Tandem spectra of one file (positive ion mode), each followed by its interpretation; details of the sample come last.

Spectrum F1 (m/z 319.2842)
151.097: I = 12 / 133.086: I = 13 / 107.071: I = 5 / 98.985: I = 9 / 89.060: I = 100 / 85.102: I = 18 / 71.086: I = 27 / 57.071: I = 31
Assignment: C18H39O4+; most likely C18H38O4 as [M+H]+. No structure assigned. Likely class: Organooxygen compounds. Estimated probability 0.99. RT = 727 s.
Annotated peaks: 57.071 C4H9+ | 71.086 C5H11+ | 85.102 C6H13+ | 107.071 C4H11O3+ | 151.097 C6H15O4+
Ranked candidates for C18H38O4 [M+H]+: Triethylene Glycol Monododecyl Ether, CCCCCCCCCCCCOCCOCCOCCO: 0.30 | not listed: 0.70

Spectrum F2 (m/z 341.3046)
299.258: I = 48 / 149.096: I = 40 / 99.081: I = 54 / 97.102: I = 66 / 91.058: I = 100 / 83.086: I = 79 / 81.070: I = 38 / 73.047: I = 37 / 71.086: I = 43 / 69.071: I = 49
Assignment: C21H41O3+; most likely C21H40O3 as [M+H]+. No structure assigned. Estimated probability 0.92. RT = 830 s.
Annotated peaks: 69.071 C5H9+ | 71.086 C5H11+ | 81.070 C6H9+ | 83.086 C6H11+ | 97.102 C7H13+ | 99.081 C6H11O+ | 149.096 C10H13O+ | 299.258 C18H35O3+ (C3H6 lost)

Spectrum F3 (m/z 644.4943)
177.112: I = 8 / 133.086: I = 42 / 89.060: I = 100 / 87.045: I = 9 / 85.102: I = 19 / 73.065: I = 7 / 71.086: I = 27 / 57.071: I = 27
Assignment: Tentatively CCCCCCCCCCCCOCCOCCOCCOCCOCCOCCOCCOCCOCCOCCO or a related isomer (C32H66O11, [M+NH4]+). Likely class: Organooxygen compounds. Estimated probability 0.53. RT = 767 s.
Annotated peaks: 57.071 C4H9+ | 71.086 C5H11+ | 73.065 C4H9O+ | 85.102 C6H13+ | 87.045 C4H7O2+ | 89.060 C4H9O2+ | 133.086 C6H13O3+ | 177.112 C8H17O4+
Ranked candidates for C32H66O11 [M+NH4]+: CCCCCCCCCCCCOCCOCCOCCOCCOCCOCCOCCOCCOCCOCCO: 0.53 | not listed: 0.47

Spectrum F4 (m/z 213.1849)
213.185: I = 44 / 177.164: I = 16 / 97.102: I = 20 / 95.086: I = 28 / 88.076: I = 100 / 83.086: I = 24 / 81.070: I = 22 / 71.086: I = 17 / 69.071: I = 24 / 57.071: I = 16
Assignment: Ion formula C13H25O2+; adduct and structure open. Estimated probability 0.99. RT = 741 s.
Annotated peaks: 57.071 C4H9+ | 69.071 C5H9+ | 71.086 C5H11+ | 81.070 C6H9+ | 83.086 C6H11+ | 95.086 C7H11+ | 97.102 C7H13+ | 177.164 C13H21+ (2 H2O lost) | 213.185 C13H25O2+ precursor

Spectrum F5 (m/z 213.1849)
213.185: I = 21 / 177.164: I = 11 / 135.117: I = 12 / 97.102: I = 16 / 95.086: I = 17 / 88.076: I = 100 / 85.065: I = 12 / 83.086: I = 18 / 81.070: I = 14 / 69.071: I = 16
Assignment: C13H25O2+; most likely C13H24O2 as [M+H]+. No structure assigned. Estimated probability 0.88. RT = 777 s.
Annotated peaks: 69.071 C5H9+ | 81.070 C6H9+ | 83.086 C6H11+ | 85.065 C5H9O+ | 95.086 C7H11+ | 97.102 C7H13+ | 135.117 C10H15+ (C3H10O2 lost) | 177.164 C13H21+ (2 H2O lost) | 213.185 C13H25O2+ precursor

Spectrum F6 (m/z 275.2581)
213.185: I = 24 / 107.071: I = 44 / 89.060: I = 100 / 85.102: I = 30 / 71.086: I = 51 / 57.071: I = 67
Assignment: Tentatively 2-(2-dodecoxyethoxy)ethanol, CCCCCCCCCCCCOCCOCCO or a related isomer (C16H34O3, [M+H]+). Likely class: Organooxygen compounds. Estimated probability 0.51. RT = 724 s.
Annotated peaks: 57.071 C4H9+ | 71.086 C5H11+ | 85.102 C6H13+ | 107.071 C4H11O3+ | 213.185 C13H25O2+ (C3H10O lost)
Ranked candidates for C16H34O3 [M+H]+: 2-(2-dodecoxyethoxy)ethanol, CCCCCCCCCCCCOCCOCCO: 0.44 | not listed: 0.56

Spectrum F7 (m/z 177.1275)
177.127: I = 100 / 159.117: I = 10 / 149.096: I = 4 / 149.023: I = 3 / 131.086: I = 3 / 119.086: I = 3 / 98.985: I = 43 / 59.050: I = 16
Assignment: Ion formula C12H17O+; adduct and structure open. RT = 740 s

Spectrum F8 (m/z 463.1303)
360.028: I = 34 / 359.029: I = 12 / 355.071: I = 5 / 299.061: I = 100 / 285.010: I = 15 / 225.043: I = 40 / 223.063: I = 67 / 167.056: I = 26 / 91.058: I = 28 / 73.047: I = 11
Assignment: Best ion formula, uncertain: C23H22F3N2O3S+. Estimated probability 0.78. RT = 816 s.
Annotated peaks: 91.058 C4H11S+ | 299.061 C16H13NO3S+•

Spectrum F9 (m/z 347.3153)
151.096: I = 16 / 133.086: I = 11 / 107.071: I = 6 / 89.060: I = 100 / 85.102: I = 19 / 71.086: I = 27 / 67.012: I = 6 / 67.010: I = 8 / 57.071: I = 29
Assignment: [M+H]+ of C20H42O4; probably 2-[2-(2-tetradecoxyethoxy)ethoxy]ethanol, CCCCCCCCCCCCCCOCCOCCOCCO or a near isomer. Likely class: Organooxygen compounds. Estimated probability 0.71. RT = 826 s.
Annotated peaks: 57.071 C4H9+ | 71.086 C5H11+ | 85.102 C6H13+ | 107.071 C4H11O3+ | 151.096 C6H15O4+
Ranked candidates for C20H42O4 [M+H]+: 2-[2-(2-tetradecoxyethoxy)ethoxy]ethanol, CCCCCCCCCCCCCCOCCOCCOCCO: 0.71 | not listed: 0.29

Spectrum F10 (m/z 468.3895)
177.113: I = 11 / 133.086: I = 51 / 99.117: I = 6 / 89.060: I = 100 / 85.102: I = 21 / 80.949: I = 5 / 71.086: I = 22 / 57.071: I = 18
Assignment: Tentatively Hexaethylene glycol monododecyl ether, CCCCCCCCCCCCOCCOCCOCCOCCOCCOCCO or a related isomer (C24H50O7, [M+NH4]+). Likely class: Organooxygen compounds. Estimated probability 0.53. RT = 727 s.
Annotated peaks: 57.071 C4H9+ | 71.086 C5H11+ | 85.102 C6H13+ | 99.117 C7H15+
Ranked candidates for C24H50O7 [M+NH4]+: Hexaethylene glycol monododecyl ether, CCCCCCCCCCCCOCCOCCOCCOCCOCCOCCO: 0.45 | not listed: 0.55

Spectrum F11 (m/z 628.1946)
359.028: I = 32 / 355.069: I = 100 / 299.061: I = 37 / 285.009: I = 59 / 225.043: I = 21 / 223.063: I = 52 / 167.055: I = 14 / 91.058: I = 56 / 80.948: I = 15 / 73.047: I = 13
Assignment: Likely siloxane background ion. Estimated probability 0.95. RT = 829 s

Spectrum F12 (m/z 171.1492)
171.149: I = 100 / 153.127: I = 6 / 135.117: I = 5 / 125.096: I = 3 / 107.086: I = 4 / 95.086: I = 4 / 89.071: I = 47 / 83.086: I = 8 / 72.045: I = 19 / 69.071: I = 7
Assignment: Tentatively 3-Cyclohexyl-1,1-dimethylurea, CN(C)C(=O)NC1CCCCC1 or a related isomer (C9H18N2O, [M+H]+). Estimated probability 0.55. RT = 747 s.
Annotated peaks: 69.071 C5H9+ | 72.045 C3H6NO+ (C6H13N lost) | 83.086 C6H11+ (C3H8N2O lost) | 89.071 C3H9N2O+ (C6H10 lost) | 95.086 C7H11+ (C2H8N2O lost) | 107.086 C8H11+ (CH8N2O lost) | 125.096 C8H13O+ (CH6N2 lost) | 171.149 C9H19N2O+ precursor
Ranked candidates for C9H18N2O [M+H]+: 3-Cyclohexyl-1,1-dimethylurea, CN(C)C(=O)NC1CCCCC1: 0.30 | not listed: 0.70

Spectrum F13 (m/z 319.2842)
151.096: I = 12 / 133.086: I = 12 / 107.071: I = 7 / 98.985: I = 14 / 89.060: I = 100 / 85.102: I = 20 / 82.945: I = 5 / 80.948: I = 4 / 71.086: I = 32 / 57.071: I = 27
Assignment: C18H39O4+; most likely C18H38O4 as [M+H]+. No structure assigned. Likely class: Organooxygen compounds. Estimated probability 0.98. RT = 813 s.
Annotated peaks: 57.071 C4H9+ | 71.086 C5H11+ | 85.102 C6H13+ | 107.071 C4H11O3+ | 151.096 C6H15O4+
Ranked candidates for C18H38O4 [M+H]+: Triethylene Glycol Monododecyl Ether, CCCCCCCCCCCCOCCOCCOCCO: 0.30 | not listed: 0.70

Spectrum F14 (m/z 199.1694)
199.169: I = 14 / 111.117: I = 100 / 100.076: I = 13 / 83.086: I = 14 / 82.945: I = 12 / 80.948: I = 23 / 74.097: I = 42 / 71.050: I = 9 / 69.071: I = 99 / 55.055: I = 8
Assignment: C12H23O2+; most likely C12H22O2 as [M+H]+. No structure assigned. Estimated probability 0.87. RT = 754 s.
Annotated peaks: 55.055 C4H7+ | 69.071 C5H9+ | 71.050 C4H7O+ | 83.086 C6H11+ | 111.117 C8H15+ (C4H8O2 lost) | 199.169 C12H23O2+ precursor

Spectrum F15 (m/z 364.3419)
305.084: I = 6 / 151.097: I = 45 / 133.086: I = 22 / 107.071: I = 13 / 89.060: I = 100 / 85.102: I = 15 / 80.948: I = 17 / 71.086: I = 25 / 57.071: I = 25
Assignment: Tentatively 2-[2-(2-tetradecoxyethoxy)ethoxy]ethanol, CCCCCCCCCCCCCCOCCOCCOCCO or a related isomer (C20H42O4, [M+NH4]+). Likely class: Organooxygen compounds. Estimated probability 0.62. RT = 826 s.
Annotated peaks: 57.071 C4H9+ | 71.086 C5H11+ | 85.102 C6H13+ | 107.071 C4H11O3+ | 151.097 C6H15O4+
Ranked candidates for C20H42O4 [M+NH4]+: 2-[2-(2-tetradecoxyethoxy)ethoxy]ethanol, CCCCCCCCCCCCCCOCCOCCOCCO: 0.62 | not listed: 0.38

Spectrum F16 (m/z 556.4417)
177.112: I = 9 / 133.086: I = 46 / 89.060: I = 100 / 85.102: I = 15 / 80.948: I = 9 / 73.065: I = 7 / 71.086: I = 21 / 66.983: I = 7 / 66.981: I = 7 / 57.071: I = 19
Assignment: Tentatively Octaethylene glycol monododecyl ether, CCCCCCCCCCCCOCCOCCOCCOCCOCCOCCOCCOCCO or a related isomer (C28H58O9, [M+NH4]+). Estimated probability 0.53. RT = 721 s.
Annotated peaks: 57.071 C4H9+ | 71.086 C5H11+ | 73.065 C4H9O+ | 85.102 C6H13+ | 89.060 C4H9O2+ | 133.086 C6H13O3+ | 177.112 C8H17O4+
Ranked candidates for C28H58O9 [M+NH4]+: Octaethylene glycol monododecyl ether, CCCCCCCCCCCCOCCOCCOCCOCCOCCOCCOCCOCCO: 0.43 | not listed: 0.57

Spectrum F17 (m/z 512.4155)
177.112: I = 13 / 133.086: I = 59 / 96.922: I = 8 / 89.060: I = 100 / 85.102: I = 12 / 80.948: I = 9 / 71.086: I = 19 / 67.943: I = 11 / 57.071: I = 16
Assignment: Tentatively Dodecylheptaglycol, CCCCCCCCCCCCOCCOCCOCCOCCOCCOCCOCCO or a related isomer (C26H54O8, [M+NH4]+). Likely class: Organooxygen compounds. Estimated probability 0.52. RT = 777 s.
Annotated peaks: 57.071 C4H9+ | 71.086 C5H11+ | 85.102 C6H13+ | 89.060 C4H9O2+ | 133.086 C6H13O3+ | 177.112 C8H17O4+
Ranked candidates for C26H54O8 [M+NH4]+: Dodecylheptaglycol, CCCCCCCCCCCCOCCOCCOCCOCCOCCOCCOCCO: 0.32 | not listed: 0.68

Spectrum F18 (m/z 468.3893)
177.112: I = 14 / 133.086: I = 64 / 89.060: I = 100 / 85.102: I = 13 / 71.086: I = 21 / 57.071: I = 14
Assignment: Tentatively Hexaethylene glycol monododecyl ether, CCCCCCCCCCCCOCCOCCOCCOCCOCCOCCO or a related isomer (C24H50O7, [M+NH4]+). Likely class: Organooxygen compounds. Estimated probability 0.53. RT = 784 s.
Annotated peaks: 57.071 C4H9+ | 71.086 C5H11+ | 85.102 C6H13+
Ranked candidates for C24H50O7 [M+NH4]+: Hexaethylene glycol monododecyl ether, CCCCCCCCCCCCOCCOCCOCCOCCOCCOCCO: 0.34 | not listed: 0.66

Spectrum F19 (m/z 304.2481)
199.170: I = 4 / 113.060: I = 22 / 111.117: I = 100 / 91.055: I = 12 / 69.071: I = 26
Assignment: [M+NH4]+ of C16H30O4, probably 2,2,4-Trimethyl-1,3-pentadienol diisobutyrate, CC(C)C(=O)OCC(C)(C)C(OC(=O)C(C)C)C(C)C. Estimated probability 0.85. RT = 754 s.
Annotated peaks: 69.071 C5H9+ | 91.055 C7H7+ | 111.117 C8H15+ | 113.060 C6H9O2+ | 199.170 C12H23O2+
Ranked candidates for C16H30O4 [M+NH4]+: 2,2,4-Trimethyl-1,3-pentadienol diisobutyrate, CC(C)C(=O)OCC(C)(C)C(OC(=O)C(C)C)C(C)C: 0.85 | (3-butanoyloxy-2,2,4-trimethylpentyl) butanoate, CCCC(=O)OCC(C)(C)C(OC(=O)CCC)C(C)C: 0.04 | not listed: 0.11

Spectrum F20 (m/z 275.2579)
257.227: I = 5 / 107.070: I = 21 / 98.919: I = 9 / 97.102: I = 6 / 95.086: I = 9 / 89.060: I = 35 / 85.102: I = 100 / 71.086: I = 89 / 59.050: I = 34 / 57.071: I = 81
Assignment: Tentatively 2-(2-dodecoxyethoxy)ethanol, CCCCCCCCCCCCOCCOCCO or a related isomer (C16H34O3, [M+H]+). Likely class: Organooxygen compounds. Estimated probability 0.51. RT = 823 s.
Annotated peaks: 57.071 C4H9+ | 59.050 C3H7O+ | 71.086 C5H11+ | 85.102 C6H13+ | 95.086 C7H11+ | 97.102 C7H13+ | 107.070 C4H11O3+
Ranked candidates for C16H34O3 [M+H]+: 2-(2-dodecoxyethoxy)ethanol, CCCCCCCCCCCCOCCOCCO: 0.44 | not listed: 0.56

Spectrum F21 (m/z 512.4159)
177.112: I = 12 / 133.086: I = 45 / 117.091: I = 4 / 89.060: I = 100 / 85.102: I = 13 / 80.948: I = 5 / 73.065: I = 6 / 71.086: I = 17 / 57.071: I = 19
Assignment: Tentatively Dodecylheptaglycol, CCCCCCCCCCCCOCCOCCOCCOCCOCCOCCOCCO or a related isomer (C26H54O8, [M+NH4]+). Estimated probability 0.52. RT = 724 s.
Annotated peaks: 57.071 C4H9+ | 71.086 C5H11+ | 73.065 C4H9O+ | 85.102 C6H13+ | 89.060 C4H9O2+ | 117.091 C6H13O2+ | 133.086 C6H13O3+ | 177.112 C8H17O4+
Ranked candidates for C26H54O8 [M+NH4]+: Dodecylheptaglycol, CCCCCCCCCCCCOCCOCCOCCOCCOCCOCCOCCO: 0.33 | not listed: 0.67

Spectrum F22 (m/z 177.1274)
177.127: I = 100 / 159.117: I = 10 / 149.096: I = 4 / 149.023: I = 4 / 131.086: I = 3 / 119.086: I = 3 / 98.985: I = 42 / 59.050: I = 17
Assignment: Ion formula C12H17O+; adduct and structure open. RT = 773 s

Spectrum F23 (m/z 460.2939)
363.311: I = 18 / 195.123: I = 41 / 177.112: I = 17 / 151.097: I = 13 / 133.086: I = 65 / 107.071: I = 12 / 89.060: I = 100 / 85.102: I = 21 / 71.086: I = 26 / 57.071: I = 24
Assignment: Best ion formula, uncertain: C20H46NO8S+. Estimated probability 0.58. RT = 728 s.
Annotated peaks: 57.071 C4H9+ | 71.086 C5H11+ | 85.102 C6H13+ | 89.060 C4H9O2+ | 107.071 C4H11O3+ | 133.086 C6H13O3+ | 151.097 C6H15O4+ | 177.112 C8H17O4+ | 195.123 C8H19O5+ | 363.311 C20H43O5+ (H3NO3S lost)
Ranked candidates for C20H42O8S [M+NH4]+: CCCCCCCCCCCCOCCOCCOCCOCCOS(=O)(=O)O: 0.44 | not listed: 0.56

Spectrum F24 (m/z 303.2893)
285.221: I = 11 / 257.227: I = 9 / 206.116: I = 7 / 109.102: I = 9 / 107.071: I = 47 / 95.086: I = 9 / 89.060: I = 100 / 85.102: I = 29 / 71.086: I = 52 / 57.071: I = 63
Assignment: Tentatively 2-(2-tetradecoxyethoxy)ethanol, CCCCCCCCCCCCCCOCCOCCO or a related isomer (C18H38O3, [M+H]+). Likely class: Organooxygen compounds. Estimated probability 0.55. RT = 823 s.
Annotated peaks: 57.071 C4H9+ | 71.086 C5H11+ | 85.102 C6H13+ | 95.086 C7H11+ | 107.071 C4H11O3+ | 109.102 C8H13+
Ranked candidates for C18H38O3 [M+H]+: 2-(2-tetradecoxyethoxy)ethanol, CCCCCCCCCCCCCCOCCOCCO: 0.55 | not listed: 0.45

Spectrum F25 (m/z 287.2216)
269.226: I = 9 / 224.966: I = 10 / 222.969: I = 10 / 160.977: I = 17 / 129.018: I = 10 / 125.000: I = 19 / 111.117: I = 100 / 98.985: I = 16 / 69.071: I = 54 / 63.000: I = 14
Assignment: [M+H]+ of C16H30O4; best candidate, uncertain: 2,2,4-Trimethyl-1,3-pentadienol diisobutyrate, CC(C)C(=O)OCC(C)(C)C(OC(=O)C(C)C)C(C)C. Estimated probability 0.54. RT = 757 s.
Annotated peaks: 69.071 C5H9+ | 111.117 C8H15+
Ranked candidates for C16H30O4 [M+H]+: 2,2,4-Trimethyl-1,3-pentadienol diisobutyrate, CC(C)C(=O)OCC(C)(C)C(OC(=O)C(C)C)C(C)C: 0.54 | dipropyl 2,3-di(propan-2-yl)butanedioate, CCCOC(=O)C(C(C)C)C(C(=O)OCCC)C(C)C: 0.04 | dipropyl 2,3-dipropylbutanedioate, CCCOC(=O)C(CCC)C(CCC)C(=O)OCCC: 0.03 | 2,4,4-trimethylpentane-1,3-diyl bis(2-methylpropanoate), CC(C)C(=O)OCC(C)C(OC(=O)C(C)C)C(C)(C)C: 0.03 | not listed: 0.36

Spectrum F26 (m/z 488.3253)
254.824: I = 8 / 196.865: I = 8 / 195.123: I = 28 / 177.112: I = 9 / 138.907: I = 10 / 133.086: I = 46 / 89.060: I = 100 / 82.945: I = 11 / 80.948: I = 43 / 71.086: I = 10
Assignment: Tentatively CCCCCCCCCCCCCCOCCOCCOCCOCCOS(=O)(=O)O or a related isomer (C22H46O8S, [M+NH4]+). A better scan would help confirm this. Estimated probability 0.59. RT = 827 s.
Annotated peaks: 71.086 C5H11+ | 89.060 C4H9O2+ | 133.086 C6H13O3+ | 177.112 C8H17O4+ | 195.123 C8H19O5+
Ranked candidates for C22H46O8S [M+NH4]+: CCCCCCCCCCCCCCOCCOCCOCCOCCOS(=O)(=O)O: 0.59 | not listed: 0.41

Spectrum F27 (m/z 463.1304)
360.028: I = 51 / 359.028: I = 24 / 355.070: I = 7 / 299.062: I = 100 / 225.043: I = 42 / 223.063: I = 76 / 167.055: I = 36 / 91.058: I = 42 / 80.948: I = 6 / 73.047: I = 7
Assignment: Best ion formula, uncertain: C23H22F3N2O3S+. Likely class: Organooxygen compounds. Estimated probability 0.90. RT = 783 s.
Annotated peaks: 91.058 C4H11S+ | 299.062 C16H13NO3S+•

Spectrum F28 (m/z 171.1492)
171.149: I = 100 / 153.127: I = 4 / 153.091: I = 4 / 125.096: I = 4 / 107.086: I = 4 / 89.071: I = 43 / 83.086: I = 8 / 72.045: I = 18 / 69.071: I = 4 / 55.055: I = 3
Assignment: Tentatively 3-Cyclohexyl-1,1-dimethylurea, CN(C)C(=O)NC1CCCCC1 or a related isomer (C9H18N2O, [M+H]+). Estimated probability 0.54. RT = 813 s.
Annotated peaks: 55.055 C4H7+ | 69.071 C5H9+ | 72.045 C3H6NO+ (C6H13N lost) | 83.086 C6H11+ (C3H8N2O lost) | 89.071 C3H9N2O+ (C6H10 lost) | 107.086 C8H11+ (CH8N2O lost) | 125.096 C8H13O+ (CH6N2 lost) | 171.149 C9H19N2O+ precursor
Ranked candidates for C9H18N2O [M+H]+: 3-Cyclohexyl-1,1-dimethylurea, CN(C)C(=O)NC1CCCCC1: 0.31 | not listed: 0.69

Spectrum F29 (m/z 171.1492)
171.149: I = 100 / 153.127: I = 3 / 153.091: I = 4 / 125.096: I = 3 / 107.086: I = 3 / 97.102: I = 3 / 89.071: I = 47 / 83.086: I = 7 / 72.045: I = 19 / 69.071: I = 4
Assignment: Tentatively 3-Cyclohexyl-1,1-dimethylurea, CN(C)C(=O)NC1CCCCC1 or a related isomer (C9H18N2O, [M+H]+). Estimated probability 0.55. RT = 780 s.
Annotated peaks: 69.071 C5H9+ | 72.045 C3H6NO+ (C6H13N lost) | 83.086 C6H11+ (C3H8N2O lost) | 89.071 C3H9N2O+ (C6H10 lost) | 97.102 C7H13+ (C2H6N2O lost) | 107.086 C8H11+ (CH8N2O lost) | 125.096 C8H13O+ (CH6N2 lost) | 171.149 C9H19N2O+ precursor
Ranked candidates for C9H18N2O [M+H]+: 3-Cyclohexyl-1,1-dimethylurea, CN(C)C(=O)NC1CCCCC1: 0.30 | not listed: 0.70

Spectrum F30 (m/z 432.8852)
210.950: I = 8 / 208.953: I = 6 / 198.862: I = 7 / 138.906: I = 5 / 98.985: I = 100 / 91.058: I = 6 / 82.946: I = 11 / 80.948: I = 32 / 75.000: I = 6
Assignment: Likely inorganic or metal-containing ion. Estimated probability 0.80. RT = 804 s

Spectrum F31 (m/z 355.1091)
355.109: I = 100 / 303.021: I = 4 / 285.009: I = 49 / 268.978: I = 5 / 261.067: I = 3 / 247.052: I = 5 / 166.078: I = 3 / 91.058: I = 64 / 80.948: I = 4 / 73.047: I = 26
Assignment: Likely siloxane background ion. Estimated probability 0.95. RT = 744 s

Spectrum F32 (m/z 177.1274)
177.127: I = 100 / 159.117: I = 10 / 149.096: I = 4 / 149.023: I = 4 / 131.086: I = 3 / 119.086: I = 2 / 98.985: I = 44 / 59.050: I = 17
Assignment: Ion formula C12H17O+; adduct and structure open. RT = 806 s

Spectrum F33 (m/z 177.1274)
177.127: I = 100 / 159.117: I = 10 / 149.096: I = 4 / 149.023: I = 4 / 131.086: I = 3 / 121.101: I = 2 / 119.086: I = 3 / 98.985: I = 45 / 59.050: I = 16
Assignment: Ion formula C12H17O+; adduct and structure open. RT = 839 s

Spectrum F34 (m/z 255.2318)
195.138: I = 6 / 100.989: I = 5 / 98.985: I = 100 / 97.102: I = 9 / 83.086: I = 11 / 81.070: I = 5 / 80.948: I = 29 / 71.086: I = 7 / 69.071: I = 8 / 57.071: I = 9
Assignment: Ion formula C16H31O2+; adduct and structure open. Some main peaks are unassigned, so the spectrum may be mixed. RT = 810 s

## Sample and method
Acquired on: Q Exactive
Run details: run type: blank
Study: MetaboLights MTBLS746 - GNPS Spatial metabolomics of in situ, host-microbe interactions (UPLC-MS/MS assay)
